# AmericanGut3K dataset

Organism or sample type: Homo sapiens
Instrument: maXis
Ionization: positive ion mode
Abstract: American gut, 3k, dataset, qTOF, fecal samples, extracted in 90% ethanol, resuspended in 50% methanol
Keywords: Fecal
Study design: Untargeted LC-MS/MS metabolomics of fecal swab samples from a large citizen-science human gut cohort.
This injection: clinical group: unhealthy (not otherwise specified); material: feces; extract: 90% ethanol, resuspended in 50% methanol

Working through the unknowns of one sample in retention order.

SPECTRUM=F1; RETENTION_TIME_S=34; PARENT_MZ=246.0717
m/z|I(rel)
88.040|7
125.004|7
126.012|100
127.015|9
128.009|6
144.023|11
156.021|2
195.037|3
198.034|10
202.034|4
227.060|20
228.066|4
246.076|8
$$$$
Probably not a sample metabolite as such: iron adduct ion, FeC10H22OS+.

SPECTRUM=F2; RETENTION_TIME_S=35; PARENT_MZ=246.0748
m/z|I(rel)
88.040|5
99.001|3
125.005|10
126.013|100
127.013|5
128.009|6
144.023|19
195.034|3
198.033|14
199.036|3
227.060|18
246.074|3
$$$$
Probably not a sample metabolite as such: iron adduct ion, FeC10H22OS+.

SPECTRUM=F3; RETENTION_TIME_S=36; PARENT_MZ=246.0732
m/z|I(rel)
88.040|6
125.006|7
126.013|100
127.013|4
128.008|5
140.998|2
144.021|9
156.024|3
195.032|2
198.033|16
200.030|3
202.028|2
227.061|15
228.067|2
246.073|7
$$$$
Probably not a sample metabolite as such: iron adduct ion, FeC10H22OS+.

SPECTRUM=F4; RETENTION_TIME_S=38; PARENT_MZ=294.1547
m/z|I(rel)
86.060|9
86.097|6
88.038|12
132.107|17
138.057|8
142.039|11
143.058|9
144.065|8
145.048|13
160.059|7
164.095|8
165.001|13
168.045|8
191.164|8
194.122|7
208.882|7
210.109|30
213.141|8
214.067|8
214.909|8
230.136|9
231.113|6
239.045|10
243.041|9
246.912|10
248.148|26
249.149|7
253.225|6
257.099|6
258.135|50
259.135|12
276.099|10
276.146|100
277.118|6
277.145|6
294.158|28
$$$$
Ion C12H24NO7+, likely [M+H]+ of C12H23NO7; structure open.

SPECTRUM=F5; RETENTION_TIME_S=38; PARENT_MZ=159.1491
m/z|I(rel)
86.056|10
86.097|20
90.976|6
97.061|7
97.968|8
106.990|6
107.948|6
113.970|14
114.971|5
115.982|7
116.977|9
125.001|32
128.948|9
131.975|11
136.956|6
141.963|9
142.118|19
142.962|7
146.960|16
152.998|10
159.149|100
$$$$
Composition C8H19N2O+; not identified further. A better scan would help confirm this.

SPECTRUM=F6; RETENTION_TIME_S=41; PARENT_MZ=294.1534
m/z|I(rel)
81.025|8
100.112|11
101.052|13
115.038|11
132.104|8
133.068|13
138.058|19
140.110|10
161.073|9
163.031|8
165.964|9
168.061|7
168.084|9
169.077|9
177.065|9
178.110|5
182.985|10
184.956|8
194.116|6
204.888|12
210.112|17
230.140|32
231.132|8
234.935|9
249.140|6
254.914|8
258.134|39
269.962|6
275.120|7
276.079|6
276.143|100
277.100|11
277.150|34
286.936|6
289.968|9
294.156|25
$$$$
Composition C12H24NO7+; not identified further. A better scan would help confirm this.

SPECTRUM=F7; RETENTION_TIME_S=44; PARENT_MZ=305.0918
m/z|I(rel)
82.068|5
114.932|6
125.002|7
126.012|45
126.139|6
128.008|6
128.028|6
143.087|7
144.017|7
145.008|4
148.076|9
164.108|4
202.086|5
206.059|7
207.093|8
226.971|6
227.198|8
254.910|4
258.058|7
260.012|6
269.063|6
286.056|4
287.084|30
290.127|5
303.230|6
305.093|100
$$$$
Fragments with one fitting formula: 164.108 C10H14NO+, 143.087 C11H11+. No formula scored well. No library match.

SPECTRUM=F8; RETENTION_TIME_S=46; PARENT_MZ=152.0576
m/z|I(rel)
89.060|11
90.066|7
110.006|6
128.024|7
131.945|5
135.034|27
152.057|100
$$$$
Composition C5H6N5O+; not identified further. A better scan would help confirm this.

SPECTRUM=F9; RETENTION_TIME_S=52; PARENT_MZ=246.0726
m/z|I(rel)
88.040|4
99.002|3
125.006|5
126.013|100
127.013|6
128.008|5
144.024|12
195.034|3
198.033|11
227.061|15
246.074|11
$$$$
Probably not a sample metabolite as such: iron adduct ion, FeC10H22OS+.

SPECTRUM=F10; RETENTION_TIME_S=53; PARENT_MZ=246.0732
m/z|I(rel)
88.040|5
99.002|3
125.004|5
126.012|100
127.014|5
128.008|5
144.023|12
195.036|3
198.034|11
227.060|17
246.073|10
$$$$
Probably not a sample metabolite as such: iron adduct ion, FeC10H22OS+.

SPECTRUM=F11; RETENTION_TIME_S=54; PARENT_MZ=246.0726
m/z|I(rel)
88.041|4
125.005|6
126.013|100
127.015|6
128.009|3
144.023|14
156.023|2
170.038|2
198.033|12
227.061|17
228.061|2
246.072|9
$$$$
Probably not a sample metabolite as such: iron adduct ion, FeC10H22OS+.

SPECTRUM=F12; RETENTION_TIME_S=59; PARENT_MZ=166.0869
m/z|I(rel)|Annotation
84.961|8|
102.972|2|
118.939|2|
120.081|100|C8H10N+ phenylalanine immonium
121.083|11|
125.984|2|
131.047|9|
142.018|2|
143.999|2|
149.062|6|
157.108|2|
166.089|34|
$$$$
Likely Phenylalanine, NC(Cc1ccccc1)C(=O)O (C9H11NO2, [M+H]+). A better scan would help confirm this.
Structure candidates for C9H11NO2 [M+H]+, most likely first: Phenylalanine, NC(Cc1ccccc1)C(=O)O, p=78%; something else, p=22%

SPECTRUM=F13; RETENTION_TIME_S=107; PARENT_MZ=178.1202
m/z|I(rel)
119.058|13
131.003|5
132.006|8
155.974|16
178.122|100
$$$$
Ion formula probably C9H17NNaO+. A better scan would help confirm this.

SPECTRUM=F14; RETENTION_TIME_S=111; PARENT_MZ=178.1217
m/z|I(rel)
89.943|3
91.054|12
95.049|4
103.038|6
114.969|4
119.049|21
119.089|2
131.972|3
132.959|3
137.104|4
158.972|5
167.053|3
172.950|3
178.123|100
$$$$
Composition C11H16NO+; not identified further. A better scan would help confirm this.

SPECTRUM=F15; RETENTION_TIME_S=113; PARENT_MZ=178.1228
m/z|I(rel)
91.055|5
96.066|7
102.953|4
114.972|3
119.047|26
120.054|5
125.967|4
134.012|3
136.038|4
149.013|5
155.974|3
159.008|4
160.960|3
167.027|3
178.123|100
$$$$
Ion formula probably C11H16NO+.
